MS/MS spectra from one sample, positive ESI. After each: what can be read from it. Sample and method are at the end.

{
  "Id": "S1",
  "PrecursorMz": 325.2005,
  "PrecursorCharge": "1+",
  "ms2": [[181.049, 2], [209.117, 49, "C12H17O3+ loss of C6H12O2"], [210.120, 4], [237.111, 100, "C13H17O4+ loss of C5H12O"], [238.115, 9], [251.127, 3], [269.138, 15, "C14H21O5+ loss of C4H8"], [293.174, 4]]
}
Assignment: Likely formula C18H28O5 ([M+H]+, ion C18H29O5+). Elutes at 9.1 min.

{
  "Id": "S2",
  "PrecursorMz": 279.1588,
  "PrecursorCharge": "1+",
  "ms2": [[81.069, 48, "C6H9+ loss of C10H14O4"], [95.085, 76, "C7H11+ loss of C9H12O4"], [109.101, 68, "C8H13+ loss of C8H10O4"], [121.100, 35, "C9H13+ loss of C7H10O4"], [123.116, 35, "C9H15+ loss of C7H8O4"], [135.079, 31, "C9H11O+ loss of C7H12O3"], [135.116, 36, "C10H15+ loss of C6H8O4"], [137.131, 33, "C10H17+ loss of C6H6O4"], [149.095, 39, "C10H13O+ loss of C6H10O3"], [151.147, 33, "C11H19+ loss of C5H4O4"], [159.116, 31, "C12H15+ loss of C4H8O4"], [163.111, 42, "C11H15O+ loss of C5H8O3"], [177.090, 47, "C11H13O2+ loss of C5H10O2"], [177.126, 33, "C12H17O+ loss of C4H6O3"], [191.105, 30, "C12H15O2+ loss of C4H8O2"], [205.121, 34, "C13H17O2+ loss of C3H6O2"], [219.136, 66, "C14H19O2+ loss of C2H4O2"], [233.131, 36], [233.152, 35, "C15H21O2+ loss of CH2O2"], [235.168, 49, "C15H23O2+ loss of CO2"], [237.126, 39], [237.145, 99], [243.173, 34], [251.141, 35], [261.145, 100], [261.183, 87], [261.221, 66], [262.222, 31]]
}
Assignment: Composition C16H23O4+; not identified further. Elutes at 9.1 min.

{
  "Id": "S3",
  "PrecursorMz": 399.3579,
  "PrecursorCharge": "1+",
  "ms2": [[52.043, 5], [90.075, 7], [97.060, 6], [121.073, 7], [142.138, 8], [296.294, 100, "C19H38NO+ loss of C4H9NO2"], [335.191, 8], [346.113, 7], [383.999, 7]]
}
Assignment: Tentatively pendecamaine, CCCCCCCCCCCCCCCC(=O)NCCC[N+](C)(C)CC(=O)[O-] or a related isomer (C23H46N2O3, [M+H]+). Elutes at 9.2 min.
Ranked candidates for C23H46N2O3 [M+H]+: pendecamaine, CCCCCCCCCCCCCCCC(=O)NCCC[N+](C)(C)CC(=O)[O-] 60%; something else 40%

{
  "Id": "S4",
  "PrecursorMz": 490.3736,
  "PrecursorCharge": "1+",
  "ms2": [[86.096, 1], [104.107, 53, "C5H14NO+"], [105.110, 3], [132.102, 15, "C6H14NO2+"], [490.372, 100, "C26H52NO7+ (precursor)"]]
}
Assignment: [M+H]+ of C26H51NO7; probably LDGCC 16:0, CCCCCCCCCCCCCCCC(=O)OCC(O)COC(OCC[N+](C)(C)C)C(=O)[O-] or a near isomer. Elutes at 9.2 min.
Ranked candidates for C26H51NO7 [M+H]+: LDGCC 16:0, CCCCCCCCCCCCCCCC(=O)OCC(O)COC(OCC[N+](C)(C)C)C(=O)[O-] 84%; something else 16%

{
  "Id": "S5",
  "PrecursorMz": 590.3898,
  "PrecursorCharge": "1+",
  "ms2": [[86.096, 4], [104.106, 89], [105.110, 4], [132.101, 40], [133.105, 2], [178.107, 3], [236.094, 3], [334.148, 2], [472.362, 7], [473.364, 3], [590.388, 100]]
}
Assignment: Low-mass fragments fit 132.101 C6H14NO2+, 104.106 C5H14NO+. Commonly read as 104.106 (choline), though other structures fit. Formula: undetermined. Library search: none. Elutes at 9.2 min.

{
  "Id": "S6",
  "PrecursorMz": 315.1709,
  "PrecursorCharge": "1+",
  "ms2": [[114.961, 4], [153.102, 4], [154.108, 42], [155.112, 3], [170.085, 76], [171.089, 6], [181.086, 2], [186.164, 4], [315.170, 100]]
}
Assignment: Low-mass fragments fit 154.108 C6H12N5+, 153.102 C8H13N2O+. Formula: undetermined. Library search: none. Elutes at 9.3 min.

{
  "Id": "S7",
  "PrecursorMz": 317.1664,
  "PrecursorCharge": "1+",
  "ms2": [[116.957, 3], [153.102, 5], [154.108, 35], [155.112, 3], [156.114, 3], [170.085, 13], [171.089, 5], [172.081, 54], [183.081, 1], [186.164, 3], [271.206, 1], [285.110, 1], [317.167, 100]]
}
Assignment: Low-mass fragments fit 154.108 C6H12N5+, 153.102 C8H13N2O+. Formula: undetermined. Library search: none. Elutes at 9.3 min.

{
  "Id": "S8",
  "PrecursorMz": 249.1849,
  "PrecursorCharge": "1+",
  "ms2": [[137.059, 1], [193.122, 33, "C12H17O2+ loss of C4H8"], [249.184, 100, "C16H25O2+ (precursor)"]]
}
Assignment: Likely formula C16H24O2 ([M+H]+, ion C16H25O2+). Elutes at 9.4 min.
Ranked candidates for C16H24O2 [M+H]+: 3',5'-Bis(tert-butyl)-4'-hydroxyacetophenone, CC(=O)c1cc(C(C)(C)C)c(O)c(C(C)(C)C)c1 33%; something else 67%

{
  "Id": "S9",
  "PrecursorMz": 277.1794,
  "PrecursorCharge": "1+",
  "ms2": [[235.169, 56, "C15H23O2+ loss of C2H2O"], [236.172, 6], [277.179, 100, "C17H25O3+ (precursor)"]]
}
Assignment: Likely formula C17H24O3 ([M+H]+, ion C17H25O3+). Elutes at 9.5 min.
Ranked candidates for C17H24O3 [M+H]+: (3,6-ditert-butyl-2-formylphenyl) acetate, CC(=O)Oc1c(C(C)(C)C)ccc(C(C)(C)C)c1C=O 9%; (2,6-ditert-butyl-4-formylphenyl) acetate, CC(=O)Oc1c(C(C)(C)C)cc(C=O)cc1C(C)(C)C 4%; CC(=O)OC=C1C=C(C(C)(C)C)C(=O)C(C(C)(C)C)=C1 3%; something else 84%

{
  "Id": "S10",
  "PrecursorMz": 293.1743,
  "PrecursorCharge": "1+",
  "ms2": [[81.069, 7, "C6H9+"], [85.065, 5, "C5H9O+"], [95.085, 5, "C7H11+ loss of C10H14O4"], [123.116, 5, "C9H15+ loss of C8H10O4"], [135.080, 6, "C9H11O+ loss of C8H14O3"], [147.117, 5, "C11H15+ loss of C6H10O4"], [149.096, 5, "C10H13O+ loss of C7H12O3"], [153.055, 8, "C8H9O3+ loss of C9H16O"], [163.111, 6, "C11H15O+ loss of C6H10O3"], [167.107, 11, "C10H15O2+ loss of C7H10O2"], [171.119, 5], [181.049, 22, "C9H9O4+ loss of C8H16"], [191.106, 5, "C12H15O2+ loss of C5H10O2"], [195.101, 5, "C11H15O3+ loss of C6H10O"], [209.116, 39, "C12H17O3+ loss of C5H8O"], [219.101, 12, "C13H15O3+ loss of C4H10O"], [233.152, 29, "C15H21O2+ loss of C2H4O2"], [237.111, 100, "C13H17O4+ loss of C4H8"], [247.223, 7], [257.117, 5], [257.153, 5, "C17H21O2+ loss of 2 H2O"], [265.157, 5], [265.179, 14, "C16H25O3+ loss of CO"], [273.034, 6], [275.141, 7], [275.165, 9], [275.199, 18], [287.049, 7]]
}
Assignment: Likely formula C17H24O4 ([M+H]+, ion C17H25O4+). Elutes at 9.6 min.

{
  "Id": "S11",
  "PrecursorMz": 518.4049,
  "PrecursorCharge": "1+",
  "ms2": [[86.096, 1], [104.106, 49, "C5H14NO+"], [105.110, 3], [132.101, 15, "C6H14NO2+"], [518.403, 100, "C28H56NO7+ (precursor)"]]
}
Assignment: Tentatively LDGCC 18:0, CCCCCCCCCCCCCCCCCC(=O)OCC(O)COC(OCC[N+](C)(C)C)C(=O)[O-] or a related isomer (C28H55NO7, [M+H]+). Elutes at 9.6 min.
Ranked candidates for C28H55NO7 [M+H]+: LDGCC 18:0, CCCCCCCCCCCCCCCCCC(=O)OCC(O)COC(OCC[N+](C)(C)C)C(=O)[O-] 63%; something else 37%

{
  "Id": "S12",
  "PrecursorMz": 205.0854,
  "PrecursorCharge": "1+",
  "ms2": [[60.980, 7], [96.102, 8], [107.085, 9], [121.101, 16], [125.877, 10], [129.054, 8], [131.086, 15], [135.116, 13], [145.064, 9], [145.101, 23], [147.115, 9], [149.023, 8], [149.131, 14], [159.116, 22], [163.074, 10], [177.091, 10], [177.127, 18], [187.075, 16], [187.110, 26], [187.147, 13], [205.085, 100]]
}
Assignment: Composition C12H13O3+; not identified further. This scan alone may not settle the call. Elutes at 9.7 min.

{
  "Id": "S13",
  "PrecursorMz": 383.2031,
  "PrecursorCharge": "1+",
  "ms2": [[81.069, 1, "C6H9+"], [83.085, 1, "C6H11+"], [93.069, 1, "C7H9+"], [95.085, 1, "C7H11+"], [97.100, 1, "C7H13+"], [109.100, 5, "C8H13+"], [119.085, 1, "C9H11+"], [133.101, 1, "C10H13+"], [137.096, 3, "C9H13O+"], [149.095, 1, "C10H13O+"], [149.131, 1, "C11H17+"], [155.105, 1, "C9H15O2+"], [165.090, 1, "C10H13O2+"], [171.116, 1, "C13H15+"], [173.117, 2, "C9H17O3+"], [189.163, 1, "C14H21+ loss of C4H11NaO7"], [207.062, 1, "C9H12NaO4+ loss of C9H20O3"], [225.070, 1], [247.168, 1, "C16H23O2+ loss of C2H9NaO5"], [267.119, 6, "C12H20NaO5+ loss of C6H12O2"], [271.077, 1, "C10H16NaO7+ loss of C8H16"], [281.135, 4, "C13H22NaO5+ loss of C5H10O2"], [324.324, 1], [327.140, 15, "C14H24NaO7+ loss of C4H8"], [365.207, 1], [365.246, 1], [365.280, 2], [383.201, 100, "C18H32NaO7+ (precursor)"]]
}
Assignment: Likely Tributyl citrate, CCCCOC(=O)CC(O)(CC(=O)OCCCC)C(=O)OCCCC (C18H32O7, [M+Na]+). Elutes at 9.7 min.
Ranked candidates for C18H32O7 [M+Na]+: Tributyl citrate, CCCCOC(=O)CC(O)(CC(=O)OCCCC)C(=O)OCCCC 78%; tris(2-methylpropyl) 2-hydroxypropane-1,2,3-tricarboxylate, CC(C)COC(=O)CC(O)(CC(=O)OCC(C)C)C(=O)OCC(C)C 6%; something else 16%

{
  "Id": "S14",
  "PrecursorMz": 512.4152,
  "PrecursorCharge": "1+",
  "ms2": [[57.069, 9, "C4H9+"], [71.085, 16, "C5H11+"], [73.064, 4, "C4H9O+"], [85.101, 16, "C6H13+"], [87.043, 3], [89.059, 100, "C4H9O2+"], [97.101, 5, "C7H13+"], [99.116, 3], [102.054, 2], [107.070, 10, "C4H11O3+"], [111.116, 3], [113.132, 2], [117.090, 7, "C6H13O2+"], [130.086, 6], [133.085, 91, "C6H13O3+"], [151.096, 3], [169.194, 3], [177.111, 24, "C8H17O4+"], [195.122, 2], [221.137, 2], [239.147, 4], [257.246, 4], [283.174, 3], [301.273, 2], [327.200, 8, "C14H31O8+ loss of C12H27N"]]
}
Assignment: Tentatively Dodecylheptaglycol, CCCCCCCCCCCCOCCOCCOCCOCCOCCOCCOCCO or a related isomer (C26H54O8, [M+NH4]+). Elutes at 10.1 min.
Ranked candidates for C26H54O8 [M+NH4]+: Dodecylheptaglycol, CCCCCCCCCCCCOCCOCCOCCOCCOCCOCCOCCO 69%; something else 31%

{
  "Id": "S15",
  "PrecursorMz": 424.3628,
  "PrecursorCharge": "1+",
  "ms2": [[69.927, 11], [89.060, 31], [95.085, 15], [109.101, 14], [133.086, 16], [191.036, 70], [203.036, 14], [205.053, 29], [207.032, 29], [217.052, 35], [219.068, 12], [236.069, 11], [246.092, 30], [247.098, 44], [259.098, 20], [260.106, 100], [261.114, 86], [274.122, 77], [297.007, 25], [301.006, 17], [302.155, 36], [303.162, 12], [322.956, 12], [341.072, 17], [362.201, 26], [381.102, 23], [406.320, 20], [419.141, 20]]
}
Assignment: Tentative composition C22H50NO6+. This scan alone may not settle the call. Elutes at 10.2 min.

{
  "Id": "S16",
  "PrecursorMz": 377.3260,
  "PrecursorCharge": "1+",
  "ms2": [[57.070, 15, "C4H9+"], [69.069, 2], [71.085, 32, "C5H11+"], [83.085, 2], [85.101, 27, "C6H13+"], [89.059, 100], [97.100, 3], [99.116, 2], [107.070, 15, "C4H11O3+"], [130.086, 6], [133.085, 80], [151.096, 19, "C6H15O4+"], [177.112, 11], [195.122, 56, "C8H19O5+ loss of C13H26"], [227.200, 3]]
}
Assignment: Tentatively 2-[2-[2-(2-tridecoxyethoxy)ethoxy]ethoxy]ethanol, CCCCCCCCCCCCCOCCOCCOCCOCCO or a related isomer (C21H44O5, [M+H]+). Likely class: Organooxygen compounds. Elutes at 10.3 min.
Ranked candidates for C21H44O5 [M+H]+: 2-[2-[2-(2-tridecoxyethoxy)ethoxy]ethoxy]ethanol, CCCCCCCCCCCCCOCCOCCOCCOCCO 58%; something else 42%

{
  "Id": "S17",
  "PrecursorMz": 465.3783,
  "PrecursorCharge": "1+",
  "ms2": [[57.070, 34, "C4H9+"], [59.049, 38, "C3H7O+"], [69.069, 4, "C5H9+"], [71.085, 100, "C5H11+"], [83.085, 6, "C6H11+"], [85.101, 15, "C6H13+"], [89.059, 96], [97.101, 10, "C7H13+"], [101.096, 4], [103.075, 9, "C5H11O2+"], [107.069, 10, "C4H11O3+"], [111.116, 7, "C8H15+"], [113.132, 9, "C8H17+"], [117.091, 29, "C6H13O2+"], [130.086, 7], [133.085, 72], [177.111, 15], [227.199, 9, "C14H27O2+"], [239.150, 4], [246.092, 7], [247.098, 5], [260.107, 8], [261.116, 5], [283.172, 6], [385.298, 5], [437.148, 9], [442.154, 8], [460.164, 19]]
}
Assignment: Tentatively CCCCCCCCCCCCCOCCOCCOCCOCCOCCOCCO or a related isomer (C25H52O7, [M+H]+). Elutes at 10.3 min.
Ranked candidates for C25H52O7 [M+H]+: CCCCCCCCCCCCCOCCOCCOCCOCCOCCOCCO 20%; CCCCCCCCCCCCOCC(C)OCCOCCOCCOCCOCCO (in silico) 4%; something else 76%

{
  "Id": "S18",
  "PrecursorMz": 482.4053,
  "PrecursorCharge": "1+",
  "ms2": [[71.085, 3], [85.101, 3], [89.059, 77], [107.070, 6, "C4H11O3+"], [130.086, 4], [133.085, 100], [151.096, 5, "C6H15O4+"], [177.111, 25], [195.122, 6, "C8H19O5+"], [227.200, 5, "C14H27O2+"], [239.148, 11, "C10H23O6+"], [283.174, 40, "C12H27O7+ loss of C13H29N"], [314.147, 4], [370.205, 3]]
}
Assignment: Likely formula C25H52O7 ([M+NH4]+, ion C25H56NO7+). Elutes at 10.4 min.
Ranked candidates for C25H52O7 [M+NH4]+: CCCCCCCCCCCCCOCCOCCOCCOCCOCCOCCO 27%; CCCCCCCCCCCC(C)OCCOCCOCCOCCOCCOCCO (in silico) 8%; something else 65%

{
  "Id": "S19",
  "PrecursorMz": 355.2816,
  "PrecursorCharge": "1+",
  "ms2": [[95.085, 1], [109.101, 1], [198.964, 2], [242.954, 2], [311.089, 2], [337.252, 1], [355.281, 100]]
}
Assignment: Composition C19H40NaO4+; not identified further. This ion alone may not settle the call. Elutes at 10.5 min.

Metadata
Source given for the study: environmental samples
Mass spectrometer: LTQ Orbitrap Elite
Run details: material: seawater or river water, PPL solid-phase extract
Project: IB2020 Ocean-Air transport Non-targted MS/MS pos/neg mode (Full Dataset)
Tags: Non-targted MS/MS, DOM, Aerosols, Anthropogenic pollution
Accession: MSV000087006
